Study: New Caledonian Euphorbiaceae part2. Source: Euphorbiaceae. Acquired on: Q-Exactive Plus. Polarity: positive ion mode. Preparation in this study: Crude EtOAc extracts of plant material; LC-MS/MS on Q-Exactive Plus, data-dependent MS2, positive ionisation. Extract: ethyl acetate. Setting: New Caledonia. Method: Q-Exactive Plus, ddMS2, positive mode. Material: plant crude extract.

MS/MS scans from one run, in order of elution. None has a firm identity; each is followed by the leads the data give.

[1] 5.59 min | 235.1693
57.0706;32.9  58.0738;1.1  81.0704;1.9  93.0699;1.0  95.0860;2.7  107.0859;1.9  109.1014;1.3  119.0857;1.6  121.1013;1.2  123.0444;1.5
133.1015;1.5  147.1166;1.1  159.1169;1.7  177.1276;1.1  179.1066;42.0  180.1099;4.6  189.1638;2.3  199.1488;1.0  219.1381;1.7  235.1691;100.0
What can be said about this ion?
Small ions: 95.0860 C7H11+. No confident formula. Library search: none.

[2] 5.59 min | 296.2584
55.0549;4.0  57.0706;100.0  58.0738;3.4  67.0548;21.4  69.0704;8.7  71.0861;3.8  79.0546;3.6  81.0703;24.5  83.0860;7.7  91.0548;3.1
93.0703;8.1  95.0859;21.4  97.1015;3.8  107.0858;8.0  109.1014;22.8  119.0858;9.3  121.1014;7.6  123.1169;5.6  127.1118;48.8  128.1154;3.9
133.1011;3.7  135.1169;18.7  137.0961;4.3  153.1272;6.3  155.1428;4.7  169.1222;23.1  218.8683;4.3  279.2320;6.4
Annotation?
Small ions: 169.1222 C10H17O2+, 153.1272 C10H17O+, 127.1118 C8H15O+, 123.1169 C9H15+, 109.1014 C8H13+, 107.0858 C8H11+, 95.0859 C7H11+, 93.0703 C7H9+, 83.0860 C6H11+, 81.0703 C6H9+, 69.0704 C5H9+, 67.0548 C5H7+. No confident formula. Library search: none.

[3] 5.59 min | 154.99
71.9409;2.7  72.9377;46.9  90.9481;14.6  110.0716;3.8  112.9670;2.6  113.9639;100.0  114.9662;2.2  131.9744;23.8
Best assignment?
Reads as inorganic or metal-containing ion. Estimated probability 0.80.

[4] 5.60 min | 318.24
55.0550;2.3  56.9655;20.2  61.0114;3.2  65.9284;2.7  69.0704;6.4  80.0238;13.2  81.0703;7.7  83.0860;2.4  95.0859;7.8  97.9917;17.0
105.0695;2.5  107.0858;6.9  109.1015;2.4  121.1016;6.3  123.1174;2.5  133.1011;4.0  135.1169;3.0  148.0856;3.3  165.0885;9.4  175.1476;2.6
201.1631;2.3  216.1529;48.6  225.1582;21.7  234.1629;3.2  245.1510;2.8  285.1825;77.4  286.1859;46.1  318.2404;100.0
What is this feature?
Small ions: 107.0858 C8H11+, 95.0859 C7H11+, 81.0703 C6H9+, 69.0704 C5H9+. No confident formula. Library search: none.

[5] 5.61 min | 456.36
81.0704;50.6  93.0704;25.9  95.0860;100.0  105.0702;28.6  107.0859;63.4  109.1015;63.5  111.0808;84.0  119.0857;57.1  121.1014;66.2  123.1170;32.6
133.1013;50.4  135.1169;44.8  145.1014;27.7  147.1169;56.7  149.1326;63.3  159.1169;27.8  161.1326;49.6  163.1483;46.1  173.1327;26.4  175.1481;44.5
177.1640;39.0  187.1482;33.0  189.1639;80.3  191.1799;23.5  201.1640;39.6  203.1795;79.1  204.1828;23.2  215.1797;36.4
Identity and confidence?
Small ions: 173.1327 C13H17+, 163.1483 C12H19+, 161.1326 C12H17+, 159.1169 C12H15+, 149.1326 C11H17+, 147.1169 C11H15+, 145.1014 C11H13+, 123.1170 C9H15+, 119.0857 C9H11+, 111.0808 C7H11O+, 109.1015 C8H13+, 107.0859 C8H11+, 105.0702 C8H9+, 95.0860 C7H11+, 93.0704 C7H9+, 81.0704 C6H9+. No confident formula. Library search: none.

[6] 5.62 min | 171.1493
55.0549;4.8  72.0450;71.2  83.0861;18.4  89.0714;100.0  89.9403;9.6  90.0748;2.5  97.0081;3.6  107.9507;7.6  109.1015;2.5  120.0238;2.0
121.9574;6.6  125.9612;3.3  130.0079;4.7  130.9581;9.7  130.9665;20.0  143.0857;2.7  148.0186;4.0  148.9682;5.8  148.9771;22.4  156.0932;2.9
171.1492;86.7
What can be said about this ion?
Small ions: 89.0714 C3H9N2O+, 83.0861 C6H11+, 72.0450 C3H6NO+. No confident formula. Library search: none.

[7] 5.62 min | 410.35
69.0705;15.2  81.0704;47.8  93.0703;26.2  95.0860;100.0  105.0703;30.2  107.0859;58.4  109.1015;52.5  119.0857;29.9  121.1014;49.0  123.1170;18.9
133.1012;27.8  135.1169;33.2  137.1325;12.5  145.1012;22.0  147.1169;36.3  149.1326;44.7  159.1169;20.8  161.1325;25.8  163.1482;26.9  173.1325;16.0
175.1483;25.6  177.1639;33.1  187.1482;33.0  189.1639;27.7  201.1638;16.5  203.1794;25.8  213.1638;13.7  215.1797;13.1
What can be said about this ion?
Composition C29H45O+; not identified further. The selected precursor is its M+1 isotope peak. Estimated probability 0.98.

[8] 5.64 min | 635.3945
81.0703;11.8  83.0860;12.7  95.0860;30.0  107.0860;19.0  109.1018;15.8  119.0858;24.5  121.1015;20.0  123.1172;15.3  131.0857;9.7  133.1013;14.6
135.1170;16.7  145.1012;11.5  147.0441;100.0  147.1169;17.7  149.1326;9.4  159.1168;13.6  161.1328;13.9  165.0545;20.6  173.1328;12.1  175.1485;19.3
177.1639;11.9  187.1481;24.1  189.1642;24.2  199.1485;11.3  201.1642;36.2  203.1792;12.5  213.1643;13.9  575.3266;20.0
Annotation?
Small ions: 173.1328 C13H17+, 161.1328 C12H17+, 159.1168 C12H15+, 149.1326 C11H17+, 147.1169 C11H15+, 145.1012 C11H13+, 131.0857 C10H11+, 123.1172 C9H15+, 119.0858 C9H11+, 109.1018 C8H13+, 107.0860 C8H11+, 95.0860 C7H11+, 83.0860 C6H11+, 81.0703 C6H9+. No confident formula. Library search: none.
